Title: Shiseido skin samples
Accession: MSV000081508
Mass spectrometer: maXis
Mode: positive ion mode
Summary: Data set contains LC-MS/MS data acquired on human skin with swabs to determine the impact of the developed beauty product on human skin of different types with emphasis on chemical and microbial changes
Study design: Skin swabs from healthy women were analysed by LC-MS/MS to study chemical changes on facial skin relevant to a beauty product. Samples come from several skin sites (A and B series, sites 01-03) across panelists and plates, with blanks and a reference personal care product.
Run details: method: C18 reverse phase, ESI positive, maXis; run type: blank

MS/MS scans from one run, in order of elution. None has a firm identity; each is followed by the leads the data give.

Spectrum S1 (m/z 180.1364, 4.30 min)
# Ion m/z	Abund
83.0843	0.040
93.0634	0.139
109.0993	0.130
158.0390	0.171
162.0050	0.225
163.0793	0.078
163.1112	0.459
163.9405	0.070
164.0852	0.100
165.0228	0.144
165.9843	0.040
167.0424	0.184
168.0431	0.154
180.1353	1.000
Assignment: Losses from the precursor: NH3 to 163.1112. Low-mass fragments fit 83.0843 C6H11+.

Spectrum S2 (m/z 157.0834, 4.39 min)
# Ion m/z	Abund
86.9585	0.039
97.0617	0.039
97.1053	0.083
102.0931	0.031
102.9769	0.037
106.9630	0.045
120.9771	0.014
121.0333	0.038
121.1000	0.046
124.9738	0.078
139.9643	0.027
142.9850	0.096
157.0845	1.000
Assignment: Best ion formula, uncertain: C6H14NaO3+. This scan alone may not settle the call.

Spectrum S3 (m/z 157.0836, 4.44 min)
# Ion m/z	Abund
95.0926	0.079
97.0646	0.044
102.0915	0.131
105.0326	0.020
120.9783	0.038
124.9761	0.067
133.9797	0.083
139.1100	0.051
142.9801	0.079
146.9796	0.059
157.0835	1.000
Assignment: Best ion formula, uncertain: C6H14NaO3+. This scan alone may not settle the call.

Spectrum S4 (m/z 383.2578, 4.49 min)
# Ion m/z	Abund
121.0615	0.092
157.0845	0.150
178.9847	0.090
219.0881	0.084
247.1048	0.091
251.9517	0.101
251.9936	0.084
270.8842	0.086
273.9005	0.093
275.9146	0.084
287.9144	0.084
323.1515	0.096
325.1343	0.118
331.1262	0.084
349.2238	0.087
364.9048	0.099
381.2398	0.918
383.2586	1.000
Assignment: Unknown.

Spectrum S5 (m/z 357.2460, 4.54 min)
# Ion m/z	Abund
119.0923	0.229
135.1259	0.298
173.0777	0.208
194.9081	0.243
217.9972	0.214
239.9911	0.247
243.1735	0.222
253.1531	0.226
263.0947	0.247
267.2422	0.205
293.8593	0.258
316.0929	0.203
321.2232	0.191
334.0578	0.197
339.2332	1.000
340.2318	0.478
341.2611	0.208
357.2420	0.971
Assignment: Best ion formula, uncertain: C23H33O3+. The call may need more than this one scan. Some main peaks are unassigned, so the spectrum may be mixed.

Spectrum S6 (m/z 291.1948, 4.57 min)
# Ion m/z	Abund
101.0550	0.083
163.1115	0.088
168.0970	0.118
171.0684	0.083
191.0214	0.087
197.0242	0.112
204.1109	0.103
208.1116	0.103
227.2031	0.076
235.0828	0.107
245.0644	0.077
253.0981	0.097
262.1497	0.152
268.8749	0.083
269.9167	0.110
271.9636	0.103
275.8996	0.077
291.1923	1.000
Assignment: Best ion formula, uncertain: C16H28NaO3+. Another ion of the same compound would help confirm this.

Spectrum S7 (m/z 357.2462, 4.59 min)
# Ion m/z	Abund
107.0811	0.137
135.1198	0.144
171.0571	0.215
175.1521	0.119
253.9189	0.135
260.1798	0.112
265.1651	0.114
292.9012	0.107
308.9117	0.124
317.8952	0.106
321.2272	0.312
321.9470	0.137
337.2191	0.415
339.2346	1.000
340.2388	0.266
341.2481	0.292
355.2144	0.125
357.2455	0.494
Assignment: Losses from the precursor: H2O to 339.2346, 2 H2O to 321.2272.

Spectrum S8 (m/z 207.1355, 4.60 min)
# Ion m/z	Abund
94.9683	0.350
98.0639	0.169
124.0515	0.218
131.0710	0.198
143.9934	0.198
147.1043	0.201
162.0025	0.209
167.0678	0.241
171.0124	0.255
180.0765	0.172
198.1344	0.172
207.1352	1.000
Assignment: Best ion formula, uncertain: C11H20NaO2+. Another ion of the same compound would help confirm this. Some main peaks are unassigned, so the spectrum may be mixed.

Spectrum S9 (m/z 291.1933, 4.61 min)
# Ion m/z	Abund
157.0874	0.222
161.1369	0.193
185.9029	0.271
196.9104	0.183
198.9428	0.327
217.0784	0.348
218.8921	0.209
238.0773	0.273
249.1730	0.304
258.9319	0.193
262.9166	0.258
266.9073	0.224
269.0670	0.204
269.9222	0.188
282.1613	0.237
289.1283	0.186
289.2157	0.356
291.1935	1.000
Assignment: Best ion formula, uncertain: C16H28NaO3+. Another ion of the same compound would help confirm this. Some main peaks are unassigned, so the spectrum may be mixed.

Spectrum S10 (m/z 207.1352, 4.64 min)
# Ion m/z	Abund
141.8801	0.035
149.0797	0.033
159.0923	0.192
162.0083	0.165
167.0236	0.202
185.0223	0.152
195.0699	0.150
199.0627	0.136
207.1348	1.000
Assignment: Best ion formula, uncertain: C11H20NaO2+. Another ion of the same compound would help confirm this.

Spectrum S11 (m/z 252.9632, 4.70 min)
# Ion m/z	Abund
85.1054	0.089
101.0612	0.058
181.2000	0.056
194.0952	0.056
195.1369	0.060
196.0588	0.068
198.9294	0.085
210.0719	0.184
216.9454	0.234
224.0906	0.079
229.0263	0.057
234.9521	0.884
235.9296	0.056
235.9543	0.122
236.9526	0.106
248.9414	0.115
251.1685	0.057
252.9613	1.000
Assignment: Reads as inorganic or metal-containing ion. This scan alone may not settle the call.

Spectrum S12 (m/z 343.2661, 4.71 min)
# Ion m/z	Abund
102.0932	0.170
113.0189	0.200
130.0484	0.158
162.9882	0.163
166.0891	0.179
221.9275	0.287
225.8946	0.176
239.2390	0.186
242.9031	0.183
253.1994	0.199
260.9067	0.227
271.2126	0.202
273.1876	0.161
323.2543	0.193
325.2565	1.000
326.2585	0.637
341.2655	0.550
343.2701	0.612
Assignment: Losses from the precursor: H2O to 325.2565. Low-mass fragments fit 102.0932 C5H12NO+.

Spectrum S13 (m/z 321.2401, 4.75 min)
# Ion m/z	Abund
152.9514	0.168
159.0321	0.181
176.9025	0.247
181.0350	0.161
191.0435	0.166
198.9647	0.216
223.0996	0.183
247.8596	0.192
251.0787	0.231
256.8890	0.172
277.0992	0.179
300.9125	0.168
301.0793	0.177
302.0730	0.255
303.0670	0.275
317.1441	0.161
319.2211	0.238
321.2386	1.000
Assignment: Best ion formula, uncertain: C18H34NaO3+. Another ion of the same compound would help confirm this. Some main peaks are unassigned, so the spectrum may be mixed.

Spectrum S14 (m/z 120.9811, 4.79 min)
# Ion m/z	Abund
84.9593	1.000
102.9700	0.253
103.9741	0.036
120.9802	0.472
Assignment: Reads as inorganic or metal-containing ion. This scan alone may not settle the call.

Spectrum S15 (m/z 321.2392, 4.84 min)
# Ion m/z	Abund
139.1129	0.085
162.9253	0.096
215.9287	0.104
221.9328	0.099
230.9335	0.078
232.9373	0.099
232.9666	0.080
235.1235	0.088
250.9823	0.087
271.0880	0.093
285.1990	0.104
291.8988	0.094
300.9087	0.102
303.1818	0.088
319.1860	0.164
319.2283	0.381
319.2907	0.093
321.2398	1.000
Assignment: Best ion formula, uncertain: C18H34NaO3+. Another ion of the same compound would help confirm this.

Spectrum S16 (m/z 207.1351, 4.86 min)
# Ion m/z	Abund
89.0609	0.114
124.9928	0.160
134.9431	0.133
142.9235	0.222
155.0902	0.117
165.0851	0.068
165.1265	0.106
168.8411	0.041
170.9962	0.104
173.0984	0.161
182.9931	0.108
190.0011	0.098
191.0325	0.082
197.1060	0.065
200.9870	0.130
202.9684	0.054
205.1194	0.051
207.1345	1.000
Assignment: Composition C11H20NaO2+; not identified further. Another ion of the same compound would help confirm this.

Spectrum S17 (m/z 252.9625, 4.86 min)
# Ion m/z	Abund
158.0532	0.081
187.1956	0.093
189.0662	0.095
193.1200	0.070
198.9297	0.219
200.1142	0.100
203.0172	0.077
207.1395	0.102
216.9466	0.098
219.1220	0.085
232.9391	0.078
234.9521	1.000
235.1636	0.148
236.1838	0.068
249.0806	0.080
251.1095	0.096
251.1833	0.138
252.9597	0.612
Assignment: Reads as inorganic or metal-containing ion. This scan alone may not settle the call.

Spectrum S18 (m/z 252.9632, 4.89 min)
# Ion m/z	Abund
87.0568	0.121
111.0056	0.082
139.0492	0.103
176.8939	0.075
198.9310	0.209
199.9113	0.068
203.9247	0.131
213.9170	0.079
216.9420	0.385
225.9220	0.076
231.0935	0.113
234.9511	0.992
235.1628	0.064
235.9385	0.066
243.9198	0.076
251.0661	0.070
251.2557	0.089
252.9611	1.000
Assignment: Reads as inorganic or metal-containing ion. This scan alone may not settle the call.

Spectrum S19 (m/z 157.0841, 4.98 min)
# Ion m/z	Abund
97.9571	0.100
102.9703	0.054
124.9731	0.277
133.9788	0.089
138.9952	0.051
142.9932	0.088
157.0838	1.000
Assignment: Reads as inorganic or metal-containing ion. This scan alone may not settle the call.

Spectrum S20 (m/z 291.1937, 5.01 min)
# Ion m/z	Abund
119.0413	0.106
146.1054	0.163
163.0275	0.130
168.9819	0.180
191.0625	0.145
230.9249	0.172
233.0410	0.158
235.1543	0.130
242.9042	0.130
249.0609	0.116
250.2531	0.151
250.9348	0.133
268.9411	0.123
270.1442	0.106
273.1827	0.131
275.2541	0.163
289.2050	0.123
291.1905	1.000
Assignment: Best ion formula, uncertain: C16H28NaO3+. Another ion of the same compound would help confirm this. Some main peaks are unassigned, so the spectrum may be mixed.

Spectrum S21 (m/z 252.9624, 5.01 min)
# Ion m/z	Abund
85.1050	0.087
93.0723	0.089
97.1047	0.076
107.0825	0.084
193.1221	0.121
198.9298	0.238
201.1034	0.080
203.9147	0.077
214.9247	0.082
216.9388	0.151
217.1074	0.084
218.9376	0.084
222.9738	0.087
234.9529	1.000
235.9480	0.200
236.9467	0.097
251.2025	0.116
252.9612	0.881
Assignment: Reads as inorganic or metal-containing ion. This scan alone may not settle the call.

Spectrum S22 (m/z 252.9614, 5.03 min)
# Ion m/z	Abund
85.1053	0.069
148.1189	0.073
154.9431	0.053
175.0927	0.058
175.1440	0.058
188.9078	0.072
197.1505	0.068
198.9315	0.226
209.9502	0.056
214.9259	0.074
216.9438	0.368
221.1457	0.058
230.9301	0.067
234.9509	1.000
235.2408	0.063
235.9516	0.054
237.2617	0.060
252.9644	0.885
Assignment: Reads as inorganic or metal-containing ion. This scan alone may not settle the call.

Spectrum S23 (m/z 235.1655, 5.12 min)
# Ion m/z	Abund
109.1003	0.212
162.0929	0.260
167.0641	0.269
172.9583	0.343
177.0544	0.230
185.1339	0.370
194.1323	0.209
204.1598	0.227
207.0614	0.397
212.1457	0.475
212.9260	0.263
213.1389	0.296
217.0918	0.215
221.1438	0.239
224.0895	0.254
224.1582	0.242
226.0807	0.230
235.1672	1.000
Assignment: Best ion formula, uncertain: C13H24NaO2+. Another ion of the same compound would help confirm this. Some main peaks are unassigned, so the spectrum may be mixed.

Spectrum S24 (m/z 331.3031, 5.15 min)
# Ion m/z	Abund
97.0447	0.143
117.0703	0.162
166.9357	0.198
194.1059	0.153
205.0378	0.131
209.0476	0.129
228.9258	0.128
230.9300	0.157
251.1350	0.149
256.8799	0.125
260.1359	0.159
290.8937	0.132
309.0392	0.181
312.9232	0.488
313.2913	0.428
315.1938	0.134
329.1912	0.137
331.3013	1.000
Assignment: Losses from the precursor: H2O to 313.2913.

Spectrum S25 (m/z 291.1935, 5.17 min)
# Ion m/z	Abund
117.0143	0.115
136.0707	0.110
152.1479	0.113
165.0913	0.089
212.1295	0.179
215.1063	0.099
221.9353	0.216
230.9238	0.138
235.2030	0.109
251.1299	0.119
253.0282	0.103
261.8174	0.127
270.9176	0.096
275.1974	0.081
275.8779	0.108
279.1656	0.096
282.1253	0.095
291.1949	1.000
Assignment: Best ion formula, uncertain: C16H28NaO3+. Another ion of the same compound would help confirm this.
